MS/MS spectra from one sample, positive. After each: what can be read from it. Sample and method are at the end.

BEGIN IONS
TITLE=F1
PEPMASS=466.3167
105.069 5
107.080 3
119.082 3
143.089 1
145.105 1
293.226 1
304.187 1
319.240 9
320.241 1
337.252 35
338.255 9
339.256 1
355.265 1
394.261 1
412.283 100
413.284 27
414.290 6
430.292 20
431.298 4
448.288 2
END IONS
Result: [M+H]+ of C26H43NO6; best candidate, uncertain: glycocholic acid, CC(CCC(=O)NCC(=O)O)C1CCC2C3C(O)CC4CC(O)CCC4(C)C3CC(O)C12C. Likely class: Steroids and steroid derivatives. Confidence 0.58. tR 14.3 min.
Assigned peaks: 105.069 C8H9+ | 319.240 C24H31+ | 337.252 C24H33O+ | 412.283 C26H38NO3+ (3 H2O lost) | 430.292 C26H40NO4+ (2 H2O lost)
Ranked candidates for C26H43NO6 [M+H]+: 58% glycocholic acid, CC(CCC(=O)NCC(=O)O)C1CCC2C3C(O)CC4CC(O)CCC4(C)C3CC(O)C12C | 12% CC(CCC(=O)NCC(=O)O)C1CCC2C3(O)CCC4CC(O)CCC4(C)C3CC(O)C12C | 30% something else

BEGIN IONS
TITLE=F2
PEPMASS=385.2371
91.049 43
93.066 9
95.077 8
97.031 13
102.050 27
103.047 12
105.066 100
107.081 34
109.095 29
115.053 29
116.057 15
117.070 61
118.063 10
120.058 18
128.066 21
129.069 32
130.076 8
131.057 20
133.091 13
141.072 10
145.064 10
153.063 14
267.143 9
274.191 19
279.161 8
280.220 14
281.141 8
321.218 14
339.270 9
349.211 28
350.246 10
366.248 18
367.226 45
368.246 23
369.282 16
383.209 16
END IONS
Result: Neutral losses: H2O to 367.226, CH2O2 + H2O to 321.218. No formula scored well. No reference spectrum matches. tR 13.9 min.

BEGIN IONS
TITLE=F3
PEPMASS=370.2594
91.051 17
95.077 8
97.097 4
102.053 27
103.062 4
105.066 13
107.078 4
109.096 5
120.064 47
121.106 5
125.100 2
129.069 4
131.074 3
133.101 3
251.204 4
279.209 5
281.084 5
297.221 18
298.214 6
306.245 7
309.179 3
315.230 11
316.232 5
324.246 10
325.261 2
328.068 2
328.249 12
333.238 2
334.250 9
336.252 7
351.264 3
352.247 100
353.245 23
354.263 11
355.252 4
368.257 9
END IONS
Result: Ion formula probably C20H36NO5+. Confidence 0.83. tR 14.0 min.
Assigned peaks: 102.053 C4H8NO2+ | 120.064 C4H10NO3+ | 298.214 C20H28NO+ (H8O4 lost) | 328.249 C18H34NO4+ (C2H2O lost) | 352.247 C20H34NO4+ (H2O lost)

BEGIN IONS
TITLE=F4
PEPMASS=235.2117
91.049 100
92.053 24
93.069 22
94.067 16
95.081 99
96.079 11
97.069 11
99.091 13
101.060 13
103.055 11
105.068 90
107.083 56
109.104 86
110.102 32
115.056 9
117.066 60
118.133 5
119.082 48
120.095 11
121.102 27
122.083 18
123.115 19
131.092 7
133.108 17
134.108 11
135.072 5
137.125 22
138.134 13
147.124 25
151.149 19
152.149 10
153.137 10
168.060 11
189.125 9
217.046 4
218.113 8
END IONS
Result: Fragments with one fitting formula: 147.124 C5H15N4O+, 99.091 C5H11N2+. No formula scored well. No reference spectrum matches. tR 14.5 min.

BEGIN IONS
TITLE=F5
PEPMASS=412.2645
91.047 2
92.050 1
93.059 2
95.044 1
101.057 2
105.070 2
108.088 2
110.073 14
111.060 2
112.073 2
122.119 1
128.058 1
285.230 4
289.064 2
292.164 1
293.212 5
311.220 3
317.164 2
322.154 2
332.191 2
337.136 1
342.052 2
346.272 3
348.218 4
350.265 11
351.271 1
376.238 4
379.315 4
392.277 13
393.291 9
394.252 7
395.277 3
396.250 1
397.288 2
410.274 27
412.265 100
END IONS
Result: Neutral losses: H2O to 394.252, 2 H2O to 376.238. No formula scored well. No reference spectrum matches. tR 14.1 min.

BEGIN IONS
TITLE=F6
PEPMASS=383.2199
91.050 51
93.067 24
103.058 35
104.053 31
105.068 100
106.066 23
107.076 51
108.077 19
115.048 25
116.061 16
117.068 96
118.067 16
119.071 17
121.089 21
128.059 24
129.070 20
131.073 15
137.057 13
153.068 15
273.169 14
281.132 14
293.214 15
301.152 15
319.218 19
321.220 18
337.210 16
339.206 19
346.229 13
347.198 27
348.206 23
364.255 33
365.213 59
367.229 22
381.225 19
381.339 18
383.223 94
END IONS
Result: Neutral losses: 2 H2O to 347.198, CH2O2 to 337.210. Fragments with one fitting formula: 115.048 C4H7N2O2+. No formula scored well. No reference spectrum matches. tR 13.6 min.

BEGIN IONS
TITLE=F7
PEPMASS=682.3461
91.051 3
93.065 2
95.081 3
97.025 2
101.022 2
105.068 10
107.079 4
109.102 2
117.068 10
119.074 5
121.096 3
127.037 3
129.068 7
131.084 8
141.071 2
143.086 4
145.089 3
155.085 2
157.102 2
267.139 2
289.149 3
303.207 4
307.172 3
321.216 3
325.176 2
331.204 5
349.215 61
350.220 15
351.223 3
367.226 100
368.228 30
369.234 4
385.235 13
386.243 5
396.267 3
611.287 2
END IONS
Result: Formula candidates: C34H52NO13+ 0.21. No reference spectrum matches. tR 14.5 min.

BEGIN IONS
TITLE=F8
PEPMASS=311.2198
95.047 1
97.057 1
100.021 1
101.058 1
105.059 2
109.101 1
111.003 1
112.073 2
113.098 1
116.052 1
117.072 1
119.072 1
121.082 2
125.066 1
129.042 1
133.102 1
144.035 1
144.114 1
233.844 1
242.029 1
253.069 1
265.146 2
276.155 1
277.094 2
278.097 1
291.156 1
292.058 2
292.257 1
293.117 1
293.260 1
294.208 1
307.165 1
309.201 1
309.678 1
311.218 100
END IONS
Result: The ion is C16H32NaO4+. This ion alone may not settle the call. tR 14.5 min.

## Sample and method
Species: Bacillus velezensis
MS platform: micrOTOF-Q II
Preparation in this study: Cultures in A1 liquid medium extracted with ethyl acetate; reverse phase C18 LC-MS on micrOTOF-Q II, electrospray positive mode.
Material: bacterial culture extract
Insecticidal activity class: C
Extract: ethyl acetate
Method: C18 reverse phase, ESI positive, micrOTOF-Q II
Medium: A1 liquid medium
Project: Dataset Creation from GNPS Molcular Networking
Tags: Marine, Bacteria
Repository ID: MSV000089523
